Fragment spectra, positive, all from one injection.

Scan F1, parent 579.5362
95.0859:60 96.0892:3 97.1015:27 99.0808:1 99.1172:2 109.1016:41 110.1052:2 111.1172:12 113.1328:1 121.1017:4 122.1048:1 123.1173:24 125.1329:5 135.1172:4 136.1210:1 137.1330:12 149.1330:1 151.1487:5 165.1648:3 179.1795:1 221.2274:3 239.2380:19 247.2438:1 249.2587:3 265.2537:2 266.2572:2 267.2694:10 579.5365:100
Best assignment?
Best ion formula, uncertain: C37H71O4+. Retention 28.7 min.
Annotated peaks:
- 95.0859 C7H11+
- 97.1015 C7H13+
- 109.1016 C8H13+
- 111.1172 C8H15+
- 121.1017 C9H13+
- 123.1173 C9H15+
- 125.1329 C9H17+
- 135.1172 C10H15+
- 137.1330 C10H17+
- 151.1487 C11H19+
- 165.1648 C12H21+
- 221.2274 C16H29+
- 239.2380 C16H31O+
- 249.2587 C18H33+
- 267.2694 C18H35O+
- 579.5365 C37H71O4+ precursor

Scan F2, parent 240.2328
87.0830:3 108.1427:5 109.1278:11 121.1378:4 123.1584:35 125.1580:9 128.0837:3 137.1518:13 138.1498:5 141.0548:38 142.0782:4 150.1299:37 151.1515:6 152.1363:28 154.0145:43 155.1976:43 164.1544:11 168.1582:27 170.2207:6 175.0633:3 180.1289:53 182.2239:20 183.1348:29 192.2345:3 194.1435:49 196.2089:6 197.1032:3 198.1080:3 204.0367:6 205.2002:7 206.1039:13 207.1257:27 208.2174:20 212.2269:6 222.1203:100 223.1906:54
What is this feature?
Best ion formula, uncertain: C15H30NO+. A better scan would help confirm this. Much of the strong signal is not assigned to this ion. Retention 28.7 min.

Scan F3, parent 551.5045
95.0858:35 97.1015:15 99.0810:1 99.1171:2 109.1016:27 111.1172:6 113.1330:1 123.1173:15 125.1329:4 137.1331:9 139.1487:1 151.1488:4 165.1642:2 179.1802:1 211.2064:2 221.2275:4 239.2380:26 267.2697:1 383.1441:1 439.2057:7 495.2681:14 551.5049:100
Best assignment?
Composition C35H67O4+; not identified further. Class: Glycerolipids. Estimated probability 1.00. Retention 28.7 min.
Annotated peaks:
- 95.0858 C7H11+
- 97.1015 C7H13+
- 99.1171 C7H15+
- 109.1016 C8H13+
- 111.1172 C8H15+
- 123.1173 C9H15+
- 125.1329 C9H17+
- 137.1331 C10H17+
- 151.1488 C11H19+
- 165.1642 C12H21+
- 211.2064 C14H27O+
- 221.2275 C16H29+
- 239.2380 C16H31O+
- 551.5049 C35H67O4+ precursor

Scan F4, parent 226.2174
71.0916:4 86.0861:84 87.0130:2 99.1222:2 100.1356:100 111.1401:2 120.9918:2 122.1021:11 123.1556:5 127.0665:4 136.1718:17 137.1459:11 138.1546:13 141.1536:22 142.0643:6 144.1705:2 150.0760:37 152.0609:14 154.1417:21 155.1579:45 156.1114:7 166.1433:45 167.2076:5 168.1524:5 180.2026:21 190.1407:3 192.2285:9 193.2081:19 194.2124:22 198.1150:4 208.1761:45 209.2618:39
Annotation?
Best ion formula, uncertain: C14H28NO+. A better scan would help confirm this. Much of the strong signal is not assigned to this ion. Retention 28.7 min.

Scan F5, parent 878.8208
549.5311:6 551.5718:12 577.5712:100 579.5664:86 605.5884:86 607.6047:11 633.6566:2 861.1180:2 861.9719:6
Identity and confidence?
Best ion formula, uncertain: C55H108NO6+. A better scan would help confirm this. Retention 28.7 min.

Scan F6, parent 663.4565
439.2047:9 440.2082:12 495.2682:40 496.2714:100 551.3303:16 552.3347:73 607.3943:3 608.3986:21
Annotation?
[M+H]+ of C42H63O4P, probably Tris(2,4-di-tert-butylphenyl)phosphate, CC(C)(C)c1ccc(OP(=O)(Oc2ccc(C(C)(C)C)cc2C(C)(C)C)Oc2ccc(C(C)(C)C)cc2C(C)(C)C)c(C(C)(C)C)c1. Retention 28.7 min.

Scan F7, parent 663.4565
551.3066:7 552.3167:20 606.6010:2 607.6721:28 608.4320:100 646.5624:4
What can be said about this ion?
Composition C42H64O4P+; not identified further. A better scan would help confirm this. Retention 28.7 min.

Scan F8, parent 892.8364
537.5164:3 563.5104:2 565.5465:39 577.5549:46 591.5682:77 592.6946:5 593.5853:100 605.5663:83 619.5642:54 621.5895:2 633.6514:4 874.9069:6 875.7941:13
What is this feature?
Best ion formula, uncertain: C56H110NO6+. Retention 28.7 min.

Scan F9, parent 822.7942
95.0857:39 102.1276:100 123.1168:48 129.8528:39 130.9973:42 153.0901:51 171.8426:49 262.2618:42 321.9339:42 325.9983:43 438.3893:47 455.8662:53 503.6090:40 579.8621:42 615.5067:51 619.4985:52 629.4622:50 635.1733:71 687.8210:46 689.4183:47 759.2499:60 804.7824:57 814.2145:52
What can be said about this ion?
Tentatively the lipid Cer 52:1;O4 (C52H103NO5, [M+H]+). Retention 28.8 min.

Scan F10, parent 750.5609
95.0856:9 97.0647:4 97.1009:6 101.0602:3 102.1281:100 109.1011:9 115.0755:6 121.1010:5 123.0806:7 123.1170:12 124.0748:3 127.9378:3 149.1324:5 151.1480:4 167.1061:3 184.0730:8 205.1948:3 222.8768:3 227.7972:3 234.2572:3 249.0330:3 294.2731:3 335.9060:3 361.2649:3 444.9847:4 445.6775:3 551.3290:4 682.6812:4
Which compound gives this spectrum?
Small ions: 149.1324 C11H17+, 123.1170 C9H15+, 121.1010 C9H13+, 109.1011 C8H13+, 102.1281 C6H16N+, 97.1009 C7H13+, 95.0856 C7H11+. Retention 28.8 min.

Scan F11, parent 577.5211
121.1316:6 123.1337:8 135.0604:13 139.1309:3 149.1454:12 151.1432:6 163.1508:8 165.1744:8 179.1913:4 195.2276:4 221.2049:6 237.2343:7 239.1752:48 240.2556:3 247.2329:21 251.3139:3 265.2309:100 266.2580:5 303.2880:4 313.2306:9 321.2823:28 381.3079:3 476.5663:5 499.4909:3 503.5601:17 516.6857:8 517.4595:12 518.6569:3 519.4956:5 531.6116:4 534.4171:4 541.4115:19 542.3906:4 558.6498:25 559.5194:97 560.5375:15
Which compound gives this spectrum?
Best ion formula, uncertain: C37H69O4+. Much of the strong signal is not assigned to this ion. Retention 28.8 min.

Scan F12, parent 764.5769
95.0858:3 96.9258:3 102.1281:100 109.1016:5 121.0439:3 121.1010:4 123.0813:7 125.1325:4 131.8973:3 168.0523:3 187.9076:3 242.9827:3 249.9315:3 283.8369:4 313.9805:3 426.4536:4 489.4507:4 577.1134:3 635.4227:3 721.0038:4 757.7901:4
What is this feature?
Small ions: 123.0813 C8H11O+, 109.1016 C8H13+, 102.1281 C6H16N+. Retention 28.8 min.

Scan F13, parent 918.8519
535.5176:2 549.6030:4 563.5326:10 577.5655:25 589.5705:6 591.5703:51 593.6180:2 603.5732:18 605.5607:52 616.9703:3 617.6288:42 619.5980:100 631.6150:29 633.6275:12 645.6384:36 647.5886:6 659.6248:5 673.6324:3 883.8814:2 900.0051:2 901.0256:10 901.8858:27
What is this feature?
Best ion formula, uncertain: C58H112NO6+. Retention 28.8 min.

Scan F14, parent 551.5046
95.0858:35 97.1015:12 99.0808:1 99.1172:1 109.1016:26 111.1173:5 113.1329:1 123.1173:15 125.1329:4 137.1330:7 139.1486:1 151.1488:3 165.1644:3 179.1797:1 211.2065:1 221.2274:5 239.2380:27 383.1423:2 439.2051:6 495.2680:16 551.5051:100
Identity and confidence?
Composition C35H67O4+; not identified further. Class: Glycerolipids. Estimated probability 1.00. Retention 28.8 min.
Annotated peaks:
- 95.0858 C7H11+
- 97.1015 C7H13+
- 109.1016 C8H13+
- 111.1173 C8H15+
- 123.1173 C9H15+
- 125.1329 C9H17+
- 137.1330 C10H17+
- 151.1488 C11H19+
- 165.1644 C12H21+
- 221.2274 C16H29+
- 239.2380 C16H31O+
- 551.5051 C35H67O4+ precursor

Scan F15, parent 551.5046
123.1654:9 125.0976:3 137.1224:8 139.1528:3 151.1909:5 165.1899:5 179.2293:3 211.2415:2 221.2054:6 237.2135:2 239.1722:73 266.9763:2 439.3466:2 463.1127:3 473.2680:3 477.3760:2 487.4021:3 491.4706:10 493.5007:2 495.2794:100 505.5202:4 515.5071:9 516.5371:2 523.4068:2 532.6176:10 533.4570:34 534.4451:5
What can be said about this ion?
Composition C35H67O4+; not identified further. A better scan would help confirm this. Much of the strong signal is not assigned to this ion. Retention 28.8 min.

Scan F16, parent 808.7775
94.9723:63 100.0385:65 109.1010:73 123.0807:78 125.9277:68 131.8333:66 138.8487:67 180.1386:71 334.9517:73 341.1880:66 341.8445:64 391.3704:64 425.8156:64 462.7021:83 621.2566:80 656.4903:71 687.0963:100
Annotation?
Best ion formula, uncertain: C51H102NO5+. Retention 28.8 min.

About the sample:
Species: Homo sapiens
Mass spectrometer: LTQ Orbitrap Velos
Treatment: mock infection
Strain: HEK293T-ACE2
Time: 24 h
Material: cells
Data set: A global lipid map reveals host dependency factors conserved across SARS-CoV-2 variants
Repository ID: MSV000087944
